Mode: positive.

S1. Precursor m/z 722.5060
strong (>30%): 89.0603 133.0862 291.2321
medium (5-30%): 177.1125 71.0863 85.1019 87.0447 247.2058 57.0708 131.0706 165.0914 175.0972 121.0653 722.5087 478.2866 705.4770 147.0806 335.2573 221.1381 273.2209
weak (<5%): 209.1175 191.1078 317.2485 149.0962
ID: Tentatively CCCCCCCCCc1ccc(OCCOCCOCCOCCOCCOCCOCCOCCOCCOCCOCCO)cc1 or a related isomer (C37H68O12, [M+NH4]+). Likely class: Phenol ethers. Retention 8.4 min.
Peak formulas, by exact mass: 57.0708 C4H9+; 71.0863 C5H11+; 85.1019 C6H13+; 87.0447 C4H7O2+; 89.0603 C4H9O2+; 121.0653 C8H9O+; 131.0706 C6H11O3+; 133.0862 C6H13O3+; 147.0806 C10H11O+; 149.0962 C10H13O+; 165.0914 C10H13O2+; 175.0972 C8H15O4+; 177.1125 C8H17O4+; 191.1078 C12H15O2+; 209.1175 C12H17O3+; 221.1381 C10H21O5+; 247.2058 C17H27O+; 273.2209 C19H29O+; 291.2321 C19H31O2+; 317.2485 C21H33O2+; 335.2573 C21H35O3+; 705.4770 C37H69O12+ (loss of NH3); 722.5087 precursor
Ranked candidates for C37H68O12 [M+NH4]+: CCCCCCCCCc1ccc(OCCOCCOCCOCCOCCOCCOCCOCCOCCOCCOCCO)cc1, p=0.37; CCCCCCC(C)(C)c1ccc(OCCOCCOCCOCCOCCOCCOCCOCCOCCOCCOCCO)cc1, p=0.11; CCC(C)CCC(CC)c1ccc(OCCOCCOCCOCCOCCOCCOCCOCCOCCOCCOCCO)cc1, p=0.06; something else, p=0.46

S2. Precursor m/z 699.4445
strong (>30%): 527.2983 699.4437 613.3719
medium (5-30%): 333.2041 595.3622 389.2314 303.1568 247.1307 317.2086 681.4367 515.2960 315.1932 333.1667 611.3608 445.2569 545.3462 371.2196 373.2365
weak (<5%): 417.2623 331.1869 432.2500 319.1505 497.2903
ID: Tentative composition C39H64NaO9+. A better scan would help confirm this. Retention 8.3 min.
Peak formulas, by exact mass: 247.1307 C13H20NaO3+; 303.1568 C16H24NaO4+; 315.1932 C18H28NaO3+; 317.2086 C18H30NaO3+; 319.1505 C16H24NaO5+; 331.1869 C18H28NaO4+; 333.1667 C17H26NaO5+; 333.2041 C18H30NaO4+; 371.2196 C21H32NaO4+; 497.2903 C28H42NaO6+; 515.2960 C28H44NaO7+; 527.2983 C29H44NaO7+; 681.4367 C39H62NaO8+ (loss of H2O); 699.4437 precursor

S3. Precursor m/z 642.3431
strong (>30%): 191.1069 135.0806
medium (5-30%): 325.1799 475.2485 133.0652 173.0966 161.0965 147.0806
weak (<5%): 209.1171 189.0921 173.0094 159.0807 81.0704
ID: Tentatively CC(C)(c1ccc(OCC(O)COc2ccc(C(C)(C)c3ccc(OCC4CO4)cc3)cc2)cc1)c1ccc(OCC2CO2)cc1 (C39H44O7, [M+NH4]+). Likely class: Benzene and substituted derivatives. Retention 8.3 min.
Peak formulas, by exact mass: 81.0704 C6H9+; 133.0652 C9H9O+; 135.0806 C9H11O+; 147.0806 C10H11O+; 159.0807 C11H11O+; 161.0965 C11H13O+; 173.0966 C12H13O+; 189.0921 C12H13O2+; 191.1069 C12H15O2+; 209.1171 C12H17O3+; 325.1799 C21H25O3+; 475.2485 C30H35O5+
Ranked candidates for C39H44O7 [M+NH4]+: CC(C)(c1ccc(OCC(O)COc2ccc(C(C)(C)c3ccc(OCC4CO4)cc3)cc2)cc1)c1ccc(OCC2CO2)cc1, p=0.68; something else, p=0.32

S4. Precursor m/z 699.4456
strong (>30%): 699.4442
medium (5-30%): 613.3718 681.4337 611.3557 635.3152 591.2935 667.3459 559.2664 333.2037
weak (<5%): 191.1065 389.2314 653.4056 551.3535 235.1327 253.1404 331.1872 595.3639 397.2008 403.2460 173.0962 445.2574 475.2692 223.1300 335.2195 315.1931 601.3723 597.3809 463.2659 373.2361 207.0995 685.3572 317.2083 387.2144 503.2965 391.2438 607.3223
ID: Tentative composition C39H64NaO9+. A better scan would help confirm this. Retention 8.3 min.
Peak formulas, by exact mass: 173.0962 C12H13O+; 191.1065 C12H15O2+; 207.0995 C10H16NaO3+; 223.1300 C11H20NaO3+; 235.1327 C14H19O3+; 253.1404 C12H22NaO4+; 315.1931 C18H28NaO3+; 317.2083 C18H30NaO3+; 331.1872 C18H28NaO4+; 333.2037 C18H30NaO4+; 335.2195 C18H32NaO4+; 387.2144 C21H32NaO5+; 397.2008 C22H30NaO5+; 403.2460 C22H36NaO5+; 463.2659 C24H40NaO7+; 503.2965 C27H44NaO7+; 551.3535 C29H52NaO8+; 597.3809 C36H53O7+; 611.3557 C34H52NaO8+ (loss of C5H12O); 653.4056 C37H58NaO8+ (loss of C2H6O); 681.4337 C39H62NaO8+ (loss of H2O); 699.4442 precursor

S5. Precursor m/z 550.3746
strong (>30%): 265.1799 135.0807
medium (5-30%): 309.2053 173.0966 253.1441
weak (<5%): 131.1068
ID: Tentatively CCCCOCCOCC(O)COc1ccc(C(C)(C)c2ccc(OCC(O)COCCCC)cc2)cc1 (C31H48O7, [M+NH4]+). Likely class: Benzene and substituted derivatives. Retention 8.4 min.
Peak formulas, by exact mass: 131.1068 C7H15O2+; 135.0807 C9H11O+; 173.0966 C12H13O+; 253.1441 C14H21O4+; 265.1799 C16H25O3+; 309.2053 C18H29O4+
Ranked candidates for C31H48O7 [M+NH4]+: CCCCOCCOCC(O)COc1ccc(C(C)(C)c2ccc(OCC(O)COCCCC)cc2)cc1, p=0.65; CC(C)COCCOCC(O)COc1ccc(C(C)(C)c2ccc(OCC(O)COCC(C)C)cc2)cc1 (in silico), p=0.03; something else, p=0.32

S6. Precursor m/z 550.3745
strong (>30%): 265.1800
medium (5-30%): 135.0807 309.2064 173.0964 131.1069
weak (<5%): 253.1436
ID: Tentatively CCCCOCCOCC(O)COc1ccc(C(C)(C)c2ccc(OCC(O)COCCCC)cc2)cc1 (C31H48O7, [M+NH4]+). Likely class: Benzene and substituted derivatives. Retention 8.4 min.
Peak formulas, by exact mass: 131.1069 C7H15O2+; 135.0807 C9H11O+; 173.0964 C12H13O+; 253.1436 C14H21O4+; 265.1800 C16H25O3+; 309.2064 C18H29O4+
Ranked candidates for C31H48O7 [M+NH4]+: CCCCOCCOCC(O)COc1ccc(C(C)(C)c2ccc(OCC(O)COCCCC)cc2)cc1, p=0.65; CC(C)COCCOCC(O)COc1ccc(C(C)(C)c2ccc(OCC(O)COCC(C)C)cc2)cc1 (in silico), p=0.03; something else, p=0.32

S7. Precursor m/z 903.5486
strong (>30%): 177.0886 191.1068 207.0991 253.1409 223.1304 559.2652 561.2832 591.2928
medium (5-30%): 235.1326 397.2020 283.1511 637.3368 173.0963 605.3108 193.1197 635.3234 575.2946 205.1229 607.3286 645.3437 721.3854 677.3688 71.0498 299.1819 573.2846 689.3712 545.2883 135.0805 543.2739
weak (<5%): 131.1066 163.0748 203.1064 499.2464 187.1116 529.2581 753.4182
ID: Fragments with one fitting formula: 135.0805 C9H11O+, 71.0498 C4H7O+. No formula scored well. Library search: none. Retention 8.4 min.

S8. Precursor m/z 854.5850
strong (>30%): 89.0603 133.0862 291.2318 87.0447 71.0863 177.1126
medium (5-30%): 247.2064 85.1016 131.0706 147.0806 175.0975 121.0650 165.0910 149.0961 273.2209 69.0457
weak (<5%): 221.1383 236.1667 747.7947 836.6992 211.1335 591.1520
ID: Tentatively CCCCCCCCCc1ccc(OCCOCCOCCOCCOCCOCCOCCOCCOCCOCCOCCOCCOCCOCCO)cc1 or a related isomer (C43H80O15, [M+NH4]+). Retention 8.4 min.
Peak formulas, by exact mass: 71.0863 C5H11+; 85.1016 C6H13+; 87.0447 C4H7O2+; 89.0603 C4H9O2+; 121.0650 C8H9O+; 131.0706 C6H11O3+; 133.0862 C6H13O3+; 147.0806 C10H11O+; 149.0961 C10H13O+; 165.0910 C10H13O2+; 175.0975 C8H15O4+; 177.1126 C8H17O4+; 211.1335 C12H19O3+; 221.1383 C10H21O5+; 247.2064 C17H27O+; 273.2209 C19H29O+; 291.2318 C19H31O2+
Ranked candidates for C43H80O15 [M+NH4]+: CCCCCCCCCc1ccc(OCCOCCOCCOCCOCCOCCOCCOCCOCCOCCOCCOCCOCCOCCO)cc1, p=0.33; CCC(C)CCC(CC)c1ccc(OCCOCCOCCOCCOCCOCCOCCOCCOCCOCCOCCOCCOCCOCCO)cc1, p=0.06; CCCCCCC(C)(C)c1ccc(OCCOCCOCCOCCOCCOCCOCCOCCOCCOCCOCCOCCOCCOCCO)cc1, p=0.04; something else, p=0.57

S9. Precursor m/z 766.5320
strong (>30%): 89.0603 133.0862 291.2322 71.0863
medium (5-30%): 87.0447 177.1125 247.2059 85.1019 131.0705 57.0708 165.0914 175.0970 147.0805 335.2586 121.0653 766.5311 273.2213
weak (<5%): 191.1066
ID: Tentatively CCCCCCCCCc1ccc(OCCOCCOCCOCCOCCOCCOCCOCCOCCOCCOCCOCCO)cc1 or a related isomer (C39H72O13, [M+NH4]+). Retention 8.4 min.
Peak formulas, by exact mass: 57.0708 C4H9+; 71.0863 C5H11+; 85.1019 C6H13+; 87.0447 C4H7O2+; 89.0603 C4H9O2+; 121.0653 C8H9O+; 131.0705 C6H11O3+; 133.0862 C6H13O3+; 147.0805 C10H11O+; 165.0914 C10H13O2+; 175.0970 C8H15O4+; 177.1125 C8H17O4+; 191.1066 C12H15O2+; 247.2059 C17H27O+; 273.2213 C19H29O+; 291.2322 C19H31O2+; 335.2586 C21H35O3+; 766.5311 precursor
Ranked candidates for C39H72O13 [M+NH4]+: CCCCCCCCCc1ccc(OCCOCCOCCOCCOCCOCCOCCOCCOCCOCCOCCOCCO)cc1, p=0.33; CCCCCCC(C)(C)c1ccc(OCCOCCOCCOCCOCCOCCOCCOCCOCCOCCOCCOCCO)cc1, p=0.04; something else, p=0.63

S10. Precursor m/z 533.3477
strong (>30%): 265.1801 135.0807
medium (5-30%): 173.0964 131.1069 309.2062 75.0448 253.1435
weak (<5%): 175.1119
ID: [M+H]+ of C31H48O7, probably CCCCOCCOCC(O)COc1ccc(C(C)(C)c2ccc(OCC(O)COCCCC)cc2)cc1. Likely class: Benzene and substituted derivatives. Retention 8.4 min.
Peak formulas, by exact mass: 75.0448 C3H7O2+; 131.1069 C7H15O2+; 135.0807 C9H11O+; 173.0964 C12H13O+; 175.1119 C12H15O+; 253.1435 C14H21O4+; 265.1801 C16H25O3+; 309.2062 C18H29O4+
Ranked candidates for C31H48O7 [M+H]+: CCCCOCCOCC(O)COc1ccc(C(C)(C)c2ccc(OCC(O)COCCCC)cc2)cc1, p=0.74; something else, p=0.26

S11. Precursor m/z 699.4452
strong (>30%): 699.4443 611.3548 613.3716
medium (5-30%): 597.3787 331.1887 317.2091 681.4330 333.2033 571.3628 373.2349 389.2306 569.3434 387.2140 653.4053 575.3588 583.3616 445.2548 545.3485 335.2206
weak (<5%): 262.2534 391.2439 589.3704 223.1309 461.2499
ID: Tentative composition C39H64NaO9+. Retention 8.4 min.
Peak formulas, by exact mass: 223.1309 C11H20NaO3+; 317.2091 C18H30NaO3+; 331.1887 C18H28NaO4+; 333.2033 C18H30NaO4+; 373.2349 C21H34NaO4+; 387.2140 C21H32NaO5+; 389.2306 C21H34NaO5+; 391.2439 C21H36NaO5+; 445.2548 C24H38NaO6+; 461.2499 C24H38NaO7+; 545.3485 C32H49O7+; 569.3434 C32H50NaO7+; 583.3616 C33H52NaO7+; 589.3704 C32H54NaO8+; 611.3548 C34H52NaO8+ (loss of C5H12O); 653.4053 C37H58NaO8+ (loss of C2H6O); 681.4330 C39H62NaO8+ (loss of H2O); 699.4443 precursor

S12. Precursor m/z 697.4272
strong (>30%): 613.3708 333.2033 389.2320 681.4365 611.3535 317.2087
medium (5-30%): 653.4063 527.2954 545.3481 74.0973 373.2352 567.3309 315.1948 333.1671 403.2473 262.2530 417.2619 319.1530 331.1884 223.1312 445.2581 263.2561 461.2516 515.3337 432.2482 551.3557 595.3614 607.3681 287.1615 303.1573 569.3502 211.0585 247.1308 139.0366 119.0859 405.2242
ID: Fragments with one fitting formula: 119.0859 C9H11+, 74.0973 C4H12N+. No formula scored well. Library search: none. Retention 8.4 min.

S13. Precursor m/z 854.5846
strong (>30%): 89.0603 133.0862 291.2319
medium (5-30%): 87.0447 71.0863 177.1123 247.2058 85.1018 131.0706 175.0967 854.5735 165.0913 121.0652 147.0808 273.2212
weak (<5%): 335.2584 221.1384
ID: Tentatively CCCCCCCCCc1ccc(OCCOCCOCCOCCOCCOCCOCCOCCOCCOCCOCCOCCOCCOCCO)cc1 or a related isomer (C43H80O15, [M+NH4]+). Likely class: Phenol ethers. Retention 8.4 min.
Peak formulas, by exact mass: 71.0863 C5H11+; 85.1018 C6H13+; 87.0447 C4H7O2+; 89.0603 C4H9O2+; 121.0652 C8H9O+; 131.0706 C6H11O3+; 133.0862 C6H13O3+; 147.0808 C10H11O+; 165.0913 C10H13O2+; 175.0967 C8H15O4+; 177.1123 C8H17O4+; 221.1384 C10H21O5+; 247.2058 C17H27O+; 273.2212 C19H29O+; 291.2319 C19H31O2+; 335.2584 C21H35O3+
Ranked candidates for C43H80O15 [M+NH4]+: CCCCCCCCCc1ccc(OCCOCCOCCOCCOCCOCCOCCOCCOCCOCCOCCOCCOCCOCCO)cc1, p=0.33; CCC(C)CCC(CC)c1ccc(OCCOCCOCCOCCOCCOCCOCCOCCOCCOCCOCCOCCOCCOCCO)cc1, p=0.06; CCCCCCC(C)(C)c1ccc(OCCOCCOCCOCCOCCOCCOCCOCCOCCOCCOCCOCCOCCOCCO)cc1, p=0.04; something else, p=0.57

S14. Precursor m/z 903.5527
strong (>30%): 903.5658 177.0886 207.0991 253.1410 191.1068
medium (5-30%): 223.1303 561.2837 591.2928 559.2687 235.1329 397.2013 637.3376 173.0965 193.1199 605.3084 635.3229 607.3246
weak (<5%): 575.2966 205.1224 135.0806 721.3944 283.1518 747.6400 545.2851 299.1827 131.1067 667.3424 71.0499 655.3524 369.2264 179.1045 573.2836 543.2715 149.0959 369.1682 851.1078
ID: Fragments with one fitting formula: 135.0806 C9H11O+, 71.0499 C4H7O+. No formula scored well. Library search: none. Retention 8.4 min.

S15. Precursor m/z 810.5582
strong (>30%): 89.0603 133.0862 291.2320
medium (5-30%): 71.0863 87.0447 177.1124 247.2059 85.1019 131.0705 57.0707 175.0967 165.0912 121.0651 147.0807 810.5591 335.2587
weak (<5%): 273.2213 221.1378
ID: Tentatively CCCCCCCCCc1ccc(OCCOCCOCCOCCOCCOCCOCCOCCOCCOCCOCCOCCOCCO)cc1 or a related isomer (C41H76O14, [M+NH4]+). Retention 8.4 min.
Peak formulas, by exact mass: 57.0707 C4H9+; 71.0863 C5H11+; 85.1019 C6H13+; 87.0447 C4H7O2+; 89.0603 C4H9O2+; 121.0651 C8H9O+; 131.0705 C6H11O3+; 133.0862 C6H13O3+; 147.0807 C10H11O+; 165.0912 C10H13O2+; 175.0967 C8H15O4+; 177.1124 C8H17O4+; 221.1378 C10H21O5+; 247.2059 C17H27O+; 273.2213 C19H29O+; 291.2320 C19H31O2+; 335.2587 C21H35O3+; 810.5591 precursor
Ranked candidates for C41H76O14 [M+NH4]+: CCCCCCCCCc1ccc(OCCOCCOCCOCCOCCOCCOCCOCCOCCOCCOCCOCCOCCO)cc1, p=0.23; CCCCCCC(C)(C)c1ccc(OCCOCCOCCOCCOCCOCCOCCOCCOCCOCCOCCOCCOCCO)cc1, p=0.05; CCC(C)CCC(CC)c1ccc(OCCOCCOCCOCCOCCOCCOCCOCCOCCOCCOCCOCCOCCO)cc1, p=0.05; CCCCCC(C)(CC)c1ccc(OCCOCCOCCOCCOCCOCCOCCOCCOCCOCCOCCOCCOCCO)cc1, p=0.03; something else, p=0.64

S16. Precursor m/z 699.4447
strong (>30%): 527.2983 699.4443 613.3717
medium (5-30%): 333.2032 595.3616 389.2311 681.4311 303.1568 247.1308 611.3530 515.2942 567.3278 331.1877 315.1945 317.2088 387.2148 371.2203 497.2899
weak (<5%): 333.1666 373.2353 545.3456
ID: Tentative composition C39H64NaO9+. A better scan would help confirm this. Retention 8.3 min.
Peak formulas, by exact mass: 247.1308 C13H20NaO3+; 303.1568 C16H24NaO4+; 317.2088 C18H30NaO3+; 331.1877 C18H28NaO4+; 333.1666 C17H26NaO5+; 333.2032 C18H30NaO4+; 373.2353 C21H34NaO4+; 387.2148 C21H32NaO5+; 497.2899 C28H42NaO6+; 527.2983 C29H44NaO7+; 567.3278 C32H48NaO7+; 611.3530 C34H52NaO8+ (loss of C5H12O); 681.4311 C39H62NaO8+ (loss of H2O); 699.4443 precursor

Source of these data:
Species: Melissa officinalis
Acquired on: Orbitrap Fusion
Setting: botanical garden, adult live plants
Material: leaf
Data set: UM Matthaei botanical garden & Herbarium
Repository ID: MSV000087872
